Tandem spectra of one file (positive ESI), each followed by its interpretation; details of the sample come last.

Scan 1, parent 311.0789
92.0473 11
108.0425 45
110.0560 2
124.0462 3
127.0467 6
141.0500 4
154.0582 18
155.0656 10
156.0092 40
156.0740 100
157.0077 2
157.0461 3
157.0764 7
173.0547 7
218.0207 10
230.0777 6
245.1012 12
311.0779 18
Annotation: Likely Sulfadimethoxine, COc1cc(NS(=O)(=O)c2ccc(N)cc2)nc(OC)n1 (C12H14N4O4S, [M+H]+). RT 3.9 min.

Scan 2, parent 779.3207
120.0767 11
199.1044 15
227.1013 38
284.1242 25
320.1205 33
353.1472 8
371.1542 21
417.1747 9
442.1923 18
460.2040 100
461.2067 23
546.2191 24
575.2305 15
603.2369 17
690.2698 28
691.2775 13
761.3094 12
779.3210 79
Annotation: Precursor loses H2O to 761.3094. Best ion formula, uncertain: C33H47N8O14+. Estimated probability 0.69. RT 2.6 min.
Candidates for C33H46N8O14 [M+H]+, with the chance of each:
- 0.15 CC(NC(=O)C(CO)NC(=O)CNC(=O)C(CCC(=O)O)NC(=O)C1CCCN1C(=O)C(CC(=O)O)NC(=O)CNC(=O)C(N)Cc1ccccc1)C(=O)O (in silico)
- 0.85 other

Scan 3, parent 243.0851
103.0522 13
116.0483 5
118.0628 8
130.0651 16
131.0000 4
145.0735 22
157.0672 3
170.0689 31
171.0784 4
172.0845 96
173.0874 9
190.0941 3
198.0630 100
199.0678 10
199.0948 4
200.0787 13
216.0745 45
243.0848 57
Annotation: Precursor loses HCN to 216.0745, HNCO to 200.0787, CH3NO to 198.0630. RT 3.5 min.

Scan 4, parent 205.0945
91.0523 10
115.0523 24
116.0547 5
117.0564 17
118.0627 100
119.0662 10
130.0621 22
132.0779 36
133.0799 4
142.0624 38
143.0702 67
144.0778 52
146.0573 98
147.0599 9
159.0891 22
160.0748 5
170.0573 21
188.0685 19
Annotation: Precursor loses NH3 to 188.0685, H2O + NH3 to 170.0573, CH2O2 to 159.0891, C2H5NO2 to 130.0621. RT 1.0 min.

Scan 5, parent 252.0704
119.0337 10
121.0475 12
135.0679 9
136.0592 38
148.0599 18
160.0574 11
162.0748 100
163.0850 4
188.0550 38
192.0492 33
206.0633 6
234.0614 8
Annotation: Precursor loses C2H4O2 to 192.0492, CH2O2 + H2O to 188.0550. Ion formula C9H10N5O4+; adduct and structure open. RT 0.7 min.

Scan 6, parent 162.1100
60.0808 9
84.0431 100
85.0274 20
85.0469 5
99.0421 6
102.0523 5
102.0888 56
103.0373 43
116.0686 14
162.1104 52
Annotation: Precursor loses C2H6O to 116.0686, C3H9N to 103.0373, C2H4O2 to 102.0888. RT 0.3 min.

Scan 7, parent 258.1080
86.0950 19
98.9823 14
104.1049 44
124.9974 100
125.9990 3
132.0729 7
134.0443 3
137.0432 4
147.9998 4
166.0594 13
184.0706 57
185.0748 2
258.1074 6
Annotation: Best ion formula, uncertain: C8H21NO6P+. This scan alone may not settle the call. Some main peaks are unassigned, so the spectrum may be mixed. RT 0.3 min.

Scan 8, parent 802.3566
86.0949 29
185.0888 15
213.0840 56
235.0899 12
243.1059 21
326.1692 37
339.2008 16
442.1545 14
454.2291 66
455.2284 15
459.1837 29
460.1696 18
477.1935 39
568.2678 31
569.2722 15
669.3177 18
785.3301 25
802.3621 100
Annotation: Precursor loses NH3 to 785.3301. RT 1.2 min.

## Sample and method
Source: Mus musculus
Mass spectrometer: impact
Run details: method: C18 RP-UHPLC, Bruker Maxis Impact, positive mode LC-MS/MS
